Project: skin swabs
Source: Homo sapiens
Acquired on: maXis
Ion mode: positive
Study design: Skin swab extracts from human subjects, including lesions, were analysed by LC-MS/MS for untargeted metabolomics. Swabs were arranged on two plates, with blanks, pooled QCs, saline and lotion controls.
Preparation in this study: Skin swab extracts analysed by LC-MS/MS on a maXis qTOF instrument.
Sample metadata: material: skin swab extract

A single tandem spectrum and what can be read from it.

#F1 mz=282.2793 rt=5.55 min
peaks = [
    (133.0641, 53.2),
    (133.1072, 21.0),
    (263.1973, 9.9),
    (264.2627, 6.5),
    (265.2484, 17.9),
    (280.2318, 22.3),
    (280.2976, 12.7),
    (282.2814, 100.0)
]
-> Ion formula probably C18H36NO+.
